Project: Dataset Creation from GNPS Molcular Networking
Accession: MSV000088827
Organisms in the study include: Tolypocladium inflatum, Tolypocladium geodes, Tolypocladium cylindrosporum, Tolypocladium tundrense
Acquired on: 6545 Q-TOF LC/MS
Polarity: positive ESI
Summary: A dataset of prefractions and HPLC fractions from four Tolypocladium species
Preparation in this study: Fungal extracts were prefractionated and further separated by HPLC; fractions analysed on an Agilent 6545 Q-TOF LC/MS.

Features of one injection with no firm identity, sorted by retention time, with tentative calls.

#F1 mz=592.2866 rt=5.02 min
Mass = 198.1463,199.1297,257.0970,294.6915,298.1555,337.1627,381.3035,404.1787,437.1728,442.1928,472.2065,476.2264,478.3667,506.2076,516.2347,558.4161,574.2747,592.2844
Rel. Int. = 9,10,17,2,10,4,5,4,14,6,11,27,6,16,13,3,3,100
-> Neutral losses: H2O to 574.2747. Tentative formulas, best first: C32H43NNaO8+, score 0.58. If right, neutral C32H43NO8, [M+Na]+. Under C32H43NNaO8+: fragment formulas: 574.2747 C32H41NNaO7+, 437.1728 C29H25O4+, 298.1555 C20H21NNa+, 257.0970 C19H13O+, 199.1297 C9H20NaO3+, 198.1463 C9H21NNaO2+. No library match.

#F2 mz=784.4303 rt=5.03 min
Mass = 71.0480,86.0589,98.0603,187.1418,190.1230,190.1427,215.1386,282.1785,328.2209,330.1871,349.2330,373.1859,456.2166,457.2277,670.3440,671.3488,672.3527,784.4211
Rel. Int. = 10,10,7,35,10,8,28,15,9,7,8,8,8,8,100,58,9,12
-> Low-mass fragments fit 98.0603 C5H8NO+, 86.0589 C4H8NO+. Formula: undetermined. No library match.

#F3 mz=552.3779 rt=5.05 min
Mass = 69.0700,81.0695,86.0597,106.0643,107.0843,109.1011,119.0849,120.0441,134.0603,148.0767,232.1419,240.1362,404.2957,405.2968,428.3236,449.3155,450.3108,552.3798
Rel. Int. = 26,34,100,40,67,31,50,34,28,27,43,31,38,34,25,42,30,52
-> Low-mass fragments fit 119.0849 C9H11+, 109.1011 C8H13+, 106.0643 C7H8N+, 86.0597 C4H8NO+, 81.0695 C6H9+, 69.0700 C5H9+. Formula: undetermined. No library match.

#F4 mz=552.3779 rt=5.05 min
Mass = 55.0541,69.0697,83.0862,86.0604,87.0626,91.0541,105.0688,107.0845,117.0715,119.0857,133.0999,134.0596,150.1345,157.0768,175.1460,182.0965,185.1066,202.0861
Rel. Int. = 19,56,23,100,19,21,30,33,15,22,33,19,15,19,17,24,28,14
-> Tentative composition C28H50N5O6+. The call may need more than this one scan. (p = 0.56).
Peak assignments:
  55.0541: C4H7+
  69.0697: C5H9+
  83.0862: C6H11+
  86.0604: C4H8NO+
  91.0541: C7H7+
  105.0688: C8H9+
  107.0845: C8H11+
  119.0857: C9H11+
  134.0596: C8H8NO+
  157.0768: C10H9N2+
  182.0965: C13H12N+
  185.1066: C12H13N2+
  202.0861: C12H12NO2+
Structure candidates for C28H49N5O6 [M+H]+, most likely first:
  CC(C)CC(N)C(=O)N1CCCC1C(=O)NC(CC(C)C)C(=O)N1CCCC1C(=O)NC(CC(C)C)C(=O)O (18%)
  CCC(C)C(N)C(=O)N1CCCC1C(=O)NC(C(=O)N1CCCC1C(=O)NC(C(=O)O)C(C)CC)C(C)CC (in silico) (6%)
  not listed (76%)

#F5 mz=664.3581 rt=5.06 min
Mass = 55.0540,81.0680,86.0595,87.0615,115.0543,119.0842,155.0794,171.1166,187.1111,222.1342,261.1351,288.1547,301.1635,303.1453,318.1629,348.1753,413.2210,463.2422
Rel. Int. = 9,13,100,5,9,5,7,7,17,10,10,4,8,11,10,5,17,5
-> Low-mass fragments fit 171.1166 C13H15+, 115.0543 C9H7+, 86.0595 C4H8NO+, 55.0540 C4H7+. Formula: undetermined. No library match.

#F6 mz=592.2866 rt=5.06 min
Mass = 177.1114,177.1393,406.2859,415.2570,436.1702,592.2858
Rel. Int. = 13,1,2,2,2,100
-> Tentative formulas, best first: C27H47NO11P+, score 0.19. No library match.

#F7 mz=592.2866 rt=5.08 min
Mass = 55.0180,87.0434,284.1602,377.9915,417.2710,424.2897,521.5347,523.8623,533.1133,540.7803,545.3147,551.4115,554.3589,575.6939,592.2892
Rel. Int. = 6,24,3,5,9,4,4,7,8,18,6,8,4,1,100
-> Low-mass fragments fit 87.0434 C4H7O2+, 55.0180 C3H3O+. Formula: undetermined. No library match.

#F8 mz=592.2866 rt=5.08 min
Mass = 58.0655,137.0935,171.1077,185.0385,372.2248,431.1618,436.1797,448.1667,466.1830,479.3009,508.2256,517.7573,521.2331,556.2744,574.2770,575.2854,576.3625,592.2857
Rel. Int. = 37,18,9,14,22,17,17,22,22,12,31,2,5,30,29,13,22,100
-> Neutral losses: H2O to 574.2770. Low-mass fragments fit 58.0655 C3H8N+. Formula: undetermined. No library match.

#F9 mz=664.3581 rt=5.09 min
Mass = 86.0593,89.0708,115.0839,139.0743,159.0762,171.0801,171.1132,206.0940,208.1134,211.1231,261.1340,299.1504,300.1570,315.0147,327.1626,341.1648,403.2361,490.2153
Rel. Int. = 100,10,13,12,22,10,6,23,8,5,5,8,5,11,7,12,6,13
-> Low-mass fragments fit 159.0762 C6H11N2O3+, 89.0708 C3H9N2O+, 86.0593 C4H8NO+. Formula: undetermined. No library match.

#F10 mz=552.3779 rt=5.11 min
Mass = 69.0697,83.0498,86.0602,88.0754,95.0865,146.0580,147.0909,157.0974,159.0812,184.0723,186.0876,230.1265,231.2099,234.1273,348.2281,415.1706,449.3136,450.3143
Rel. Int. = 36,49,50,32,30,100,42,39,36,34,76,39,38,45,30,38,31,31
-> Low-mass fragments fit 147.0909 C9H11N2+, 88.0754 C4H10NO+, 86.0602 C4H8NO+, 83.0498 C5H7O+, 69.0697 C5H9+. Formula: undetermined. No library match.

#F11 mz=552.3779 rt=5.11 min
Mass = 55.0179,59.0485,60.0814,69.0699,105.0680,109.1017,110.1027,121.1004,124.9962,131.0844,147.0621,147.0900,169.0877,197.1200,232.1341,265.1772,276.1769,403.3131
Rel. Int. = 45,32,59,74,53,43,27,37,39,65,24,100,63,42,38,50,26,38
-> Low-mass fragments fit 121.1004 C9H13+, 109.1017 C8H13+, 69.0699 C5H9+, 60.0814 C3H10N+, 59.0485 C3H7O+, 55.0179 C3H3O+. Formula: undetermined. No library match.

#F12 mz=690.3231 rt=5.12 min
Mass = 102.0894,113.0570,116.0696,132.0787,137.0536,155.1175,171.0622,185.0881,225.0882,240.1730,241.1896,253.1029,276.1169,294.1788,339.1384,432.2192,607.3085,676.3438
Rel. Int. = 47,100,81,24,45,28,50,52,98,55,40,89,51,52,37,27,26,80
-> Low-mass fragments fit 116.0696 C5H10NO2+. Formula: undetermined. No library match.

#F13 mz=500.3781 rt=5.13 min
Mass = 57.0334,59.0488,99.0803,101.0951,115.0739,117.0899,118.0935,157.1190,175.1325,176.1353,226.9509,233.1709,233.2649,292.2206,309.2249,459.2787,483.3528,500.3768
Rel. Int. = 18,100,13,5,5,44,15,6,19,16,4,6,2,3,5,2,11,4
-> Likely PPG (8), CC(O)COC(C)COC(C)COC(C)COC(C)COC(C)COC(C)COC(C)CO (C24H50O9, [M+NH4]+). Likely class: Organooxygen compounds. (p = 0.70).
Peak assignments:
  57.0334: C3H5O+
  59.0488: C3H7O+
  99.0803: C6H11O+
  101.0951: C6H13O+
  117.0899: C6H13O2+
  175.1325: C9H19O3+
  309.2249: C15H33O6+ (loss of C9H21NO3)
  483.3528: C24H51O9+ (loss of NH3)
  500.3768: precursor
Structure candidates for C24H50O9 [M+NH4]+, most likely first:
  PPG (8), CC(O)COC(C)COC(C)COC(C)COC(C)COC(C)COC(C)COC(C)CO (70%)
  CC(O)COC(C)COC(C)COC(C)COCC(C)OCC(C)OCC(C)OCC(C)O (6%)
  not listed (24%)

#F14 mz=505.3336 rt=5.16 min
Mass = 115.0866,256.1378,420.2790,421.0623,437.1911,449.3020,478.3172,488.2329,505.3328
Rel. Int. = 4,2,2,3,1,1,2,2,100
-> Ion formula C24H50NaO9+; adduct and structure open. This ion alone may not settle the call.

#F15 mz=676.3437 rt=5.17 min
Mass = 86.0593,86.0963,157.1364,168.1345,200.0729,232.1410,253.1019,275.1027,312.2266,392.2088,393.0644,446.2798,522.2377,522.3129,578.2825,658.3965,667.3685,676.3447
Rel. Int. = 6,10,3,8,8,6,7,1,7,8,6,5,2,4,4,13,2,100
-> Low-mass fragments fit 86.0963 C5H12N+, 86.0593 C4H8NO+. Often a marker: 86.0963 (leucine or isoleucine immonium); isomers are possible. Formula: undetermined. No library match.

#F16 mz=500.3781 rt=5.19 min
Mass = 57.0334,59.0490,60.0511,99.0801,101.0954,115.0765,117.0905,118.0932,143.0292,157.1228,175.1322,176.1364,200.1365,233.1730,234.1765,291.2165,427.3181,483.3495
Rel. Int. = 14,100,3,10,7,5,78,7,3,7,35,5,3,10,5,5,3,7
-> Likely PPG (8), CC(O)COC(C)COC(C)COC(C)COC(C)COC(C)COC(C)COC(C)CO (C24H50O9, [M+NH4]+). Likely class: Organooxygen compounds. (p = 0.71).
Peak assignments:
  57.0334: C3H5O+
  59.0490: C3H7O+
  99.0801: C6H11O+
  101.0954: C6H13O+
  117.0905: C6H13O2+
  157.1228: C9H17O2+
  175.1322: C9H19O3+
  233.1730: C12H25O4+
  483.3495: C24H51O9+ (loss of NH3)
Structure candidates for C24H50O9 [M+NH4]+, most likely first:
  PPG (8), CC(O)COC(C)COC(C)COC(C)COC(C)COC(C)COC(C)COC(C)CO (71%)
  CC(O)COC(C)COC(C)COC(C)COCC(C)OCC(C)OCC(C)OCC(C)O (6%)
  not listed (23%)

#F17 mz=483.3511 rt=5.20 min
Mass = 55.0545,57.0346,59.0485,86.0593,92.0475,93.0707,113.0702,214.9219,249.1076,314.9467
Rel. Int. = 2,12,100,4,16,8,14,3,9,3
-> Likely PPG (8), CC(O)COC(C)COC(C)COC(C)COC(C)COC(C)COC(C)COC(C)CO (C24H50O9, [M+H]+). Likely class: Organooxygen compounds. (p = 0.82).
Peak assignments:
  59.0485: C3H7O+
  93.0707: C7H9+
Structure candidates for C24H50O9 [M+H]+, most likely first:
  PPG (8), CC(O)COC(C)COC(C)COC(C)COC(C)COC(C)COC(C)COC(C)CO (82%)
  not listed (18%)

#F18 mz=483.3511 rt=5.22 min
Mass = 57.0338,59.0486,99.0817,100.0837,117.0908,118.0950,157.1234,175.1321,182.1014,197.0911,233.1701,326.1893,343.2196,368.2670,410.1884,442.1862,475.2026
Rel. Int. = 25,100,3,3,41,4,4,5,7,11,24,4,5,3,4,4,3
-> Likely PPG (8), CC(O)COC(C)COC(C)COC(C)COC(C)COC(C)COC(C)COC(C)CO (C24H50O9, [M+H]+). This scan alone may not settle the call. (p = 0.73).
Peak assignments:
  57.0338: C3H5O+
  59.0486: C3H7O+
  117.0908: C6H13O2+
  175.1321: C9H19O3+
Structure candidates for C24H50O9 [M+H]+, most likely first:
  PPG (8), CC(O)COC(C)COC(C)COC(C)COC(C)COC(C)COC(C)COC(C)CO (73%)
  not listed (27%)

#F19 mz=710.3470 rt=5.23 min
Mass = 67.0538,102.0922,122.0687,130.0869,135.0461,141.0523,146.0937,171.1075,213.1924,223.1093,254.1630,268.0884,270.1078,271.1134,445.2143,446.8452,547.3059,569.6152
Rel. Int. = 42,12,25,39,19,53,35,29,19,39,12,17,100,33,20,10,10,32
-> Low-mass fragments fit 130.0869 C6H12NO2+, 102.0922 C5H12NO+, 67.0538 C5H7+. Formula: undetermined. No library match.

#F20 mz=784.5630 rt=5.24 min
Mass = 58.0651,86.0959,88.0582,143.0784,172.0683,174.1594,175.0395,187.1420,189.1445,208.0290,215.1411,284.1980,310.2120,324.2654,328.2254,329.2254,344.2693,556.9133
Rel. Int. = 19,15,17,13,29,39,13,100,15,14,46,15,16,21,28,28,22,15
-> Low-mass fragments fit 174.1594 C8H20N3O+, 86.0959 C5H12N+, 58.0651 C3H8N+. Formula: undetermined. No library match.

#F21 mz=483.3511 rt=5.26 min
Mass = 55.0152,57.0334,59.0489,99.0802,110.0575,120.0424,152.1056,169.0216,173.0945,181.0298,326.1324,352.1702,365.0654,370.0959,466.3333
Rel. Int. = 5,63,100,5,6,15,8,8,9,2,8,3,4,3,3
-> Likely PPG (8), CC(O)COC(C)COC(C)COC(C)COC(C)COC(C)COC(C)COC(C)CO (C24H50O9, [M+H]+). Likely class: Organooxygen compounds. (p = 0.83).
Peak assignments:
  57.0334: C3H5O+
  59.0489: C3H7O+
  99.0802: C6H11O+
Structure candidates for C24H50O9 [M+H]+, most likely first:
  PPG (8), CC(O)COC(C)COC(C)COC(C)COC(C)COC(C)COC(C)COC(C)CO (83%)
  CC(O)COC(C)COC(C)COC(C)COCC(C)OCC(C)OCC(C)OCC(C)O (7%)
  not listed (10%)

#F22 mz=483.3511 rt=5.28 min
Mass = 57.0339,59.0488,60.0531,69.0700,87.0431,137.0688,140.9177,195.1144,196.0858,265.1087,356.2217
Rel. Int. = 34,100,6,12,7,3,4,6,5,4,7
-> Likely PPG (8), CC(O)COC(C)COC(C)COC(C)COC(C)COC(C)COC(C)COC(C)CO (C24H50O9, [M+H]+). (p = 0.79).
Peak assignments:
  57.0339: C3H5O+
  59.0488: C3H7O+
  69.0700: C5H9+
  87.0431: C4H7O2+
Structure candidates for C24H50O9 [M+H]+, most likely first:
  PPG (8), CC(O)COC(C)COC(C)COC(C)COC(C)COC(C)COC(C)COC(C)CO (79%)
  not listed (21%)

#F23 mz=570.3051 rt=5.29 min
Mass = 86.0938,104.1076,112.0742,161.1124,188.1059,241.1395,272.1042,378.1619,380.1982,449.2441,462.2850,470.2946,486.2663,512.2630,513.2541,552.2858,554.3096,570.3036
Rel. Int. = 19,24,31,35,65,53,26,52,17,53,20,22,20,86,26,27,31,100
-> Low-mass fragments fit 104.1076 C5H14NO+. Often a marker: 104.1076 (choline); isomers are possible. Formula: undetermined. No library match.

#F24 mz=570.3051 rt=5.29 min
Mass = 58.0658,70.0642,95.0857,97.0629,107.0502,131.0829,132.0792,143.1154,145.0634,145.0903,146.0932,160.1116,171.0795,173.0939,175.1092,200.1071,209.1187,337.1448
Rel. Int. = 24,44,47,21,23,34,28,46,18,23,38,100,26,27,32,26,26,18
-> Low-mass fragments fit 160.1116 C11H14N+, 95.0857 C7H11+, 70.0642 C4H8N+, 58.0658 C3H8N+. Often a marker: 70.0642 (proline immonium); isomers are possible. Formula: undetermined. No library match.

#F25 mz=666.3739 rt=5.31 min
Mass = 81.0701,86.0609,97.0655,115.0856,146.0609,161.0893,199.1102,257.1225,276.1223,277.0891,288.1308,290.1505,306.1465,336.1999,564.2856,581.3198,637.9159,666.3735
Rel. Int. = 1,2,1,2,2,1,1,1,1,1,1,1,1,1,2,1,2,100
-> Low-mass fragments fit 115.0856 C5H11N2O+, 97.0655 C6H9O+, 86.0609 C4H8NO+, 81.0701 C6H9+. Formula: undetermined. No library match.
